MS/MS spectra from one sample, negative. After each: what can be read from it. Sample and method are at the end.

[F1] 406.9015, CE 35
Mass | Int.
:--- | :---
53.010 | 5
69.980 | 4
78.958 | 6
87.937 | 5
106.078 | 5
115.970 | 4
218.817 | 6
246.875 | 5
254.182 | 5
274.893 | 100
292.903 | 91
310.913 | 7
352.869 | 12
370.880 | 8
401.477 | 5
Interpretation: Likely inorganic or metal-containing ion. tR 1236 s.

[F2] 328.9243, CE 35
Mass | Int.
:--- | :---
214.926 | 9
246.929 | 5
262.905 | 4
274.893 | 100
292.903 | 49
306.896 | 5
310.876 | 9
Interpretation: Likely inorganic or metal-containing ion. tR 1239 s.

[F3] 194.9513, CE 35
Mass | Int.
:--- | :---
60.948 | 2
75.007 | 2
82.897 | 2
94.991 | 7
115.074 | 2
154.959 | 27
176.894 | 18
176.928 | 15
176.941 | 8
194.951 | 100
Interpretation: Likely inorganic or metal-containing ion. tR 1239 s.

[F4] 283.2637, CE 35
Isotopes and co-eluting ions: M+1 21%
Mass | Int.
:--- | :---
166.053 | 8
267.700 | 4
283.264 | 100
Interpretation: Composition C18H35O2-; not identified further. This scan alone may not settle the call. tR 1242 s.

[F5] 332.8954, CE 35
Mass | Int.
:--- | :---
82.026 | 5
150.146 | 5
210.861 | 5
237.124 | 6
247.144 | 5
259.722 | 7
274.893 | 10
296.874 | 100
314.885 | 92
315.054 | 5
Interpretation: Likely inorganic or metal-containing ion. tR 1246 s.

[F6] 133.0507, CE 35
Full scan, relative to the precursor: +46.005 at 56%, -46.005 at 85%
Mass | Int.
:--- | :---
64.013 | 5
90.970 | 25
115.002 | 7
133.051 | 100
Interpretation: Composition C5H9O4-; not identified further. This scan alone may not settle the call. tR 1249 s.

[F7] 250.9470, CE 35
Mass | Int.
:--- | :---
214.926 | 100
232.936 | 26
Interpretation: Likely inorganic or metal-containing ion. tR 1253 s.

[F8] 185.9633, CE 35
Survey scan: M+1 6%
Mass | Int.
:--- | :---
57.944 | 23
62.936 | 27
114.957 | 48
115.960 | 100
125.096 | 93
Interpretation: Likely inorganic or metal-containing ion. tR 1253 s.

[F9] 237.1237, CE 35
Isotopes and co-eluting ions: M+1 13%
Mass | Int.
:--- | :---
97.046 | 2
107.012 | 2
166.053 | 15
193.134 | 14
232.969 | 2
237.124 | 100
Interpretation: Best ion formula, uncertain: C12H17N2O3-. tR 1260 s.

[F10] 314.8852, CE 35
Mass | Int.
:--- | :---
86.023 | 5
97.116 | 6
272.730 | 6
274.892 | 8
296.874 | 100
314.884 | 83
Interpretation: Likely inorganic or metal-containing ion. tR 1260 s.

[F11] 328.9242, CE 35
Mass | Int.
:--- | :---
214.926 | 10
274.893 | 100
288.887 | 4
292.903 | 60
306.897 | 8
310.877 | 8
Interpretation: Likely inorganic or metal-containing ion. tR 1264 s.

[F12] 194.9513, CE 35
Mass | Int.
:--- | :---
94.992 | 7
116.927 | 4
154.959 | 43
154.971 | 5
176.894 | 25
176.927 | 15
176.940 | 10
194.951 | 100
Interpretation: Likely inorganic or metal-containing ion. tR 1267 s.

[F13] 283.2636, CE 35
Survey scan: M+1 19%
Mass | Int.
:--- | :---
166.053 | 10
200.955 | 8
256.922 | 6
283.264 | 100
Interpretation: Best ion formula, uncertain: C18H35O2-. tR 1271 s.

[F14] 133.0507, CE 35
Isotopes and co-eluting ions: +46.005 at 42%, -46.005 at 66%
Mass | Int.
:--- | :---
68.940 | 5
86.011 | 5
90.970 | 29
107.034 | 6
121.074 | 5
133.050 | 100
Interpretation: Best ion formula, uncertain: C5H9O4-. tR 1274 s.

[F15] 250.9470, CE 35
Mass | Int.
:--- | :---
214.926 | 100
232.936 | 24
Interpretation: Likely inorganic or metal-containing ion. tR 1278 s.

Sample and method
Organism or sample type: Mus musculus
Mass spectrometer: Thermo Q Exactive Orbitrap
Preparation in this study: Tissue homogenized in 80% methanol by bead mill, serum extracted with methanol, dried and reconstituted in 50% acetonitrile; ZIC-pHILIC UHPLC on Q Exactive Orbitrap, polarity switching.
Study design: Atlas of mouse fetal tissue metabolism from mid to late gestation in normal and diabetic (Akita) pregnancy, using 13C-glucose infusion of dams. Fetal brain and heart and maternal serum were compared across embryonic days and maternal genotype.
Sample metadata: health: normal pregnancy (euglycemic); time: embryonic day 15; material: fetal brain; treatment: 13C-glucose infusion of dam for 3 hours; genotype: wild type dam
Title: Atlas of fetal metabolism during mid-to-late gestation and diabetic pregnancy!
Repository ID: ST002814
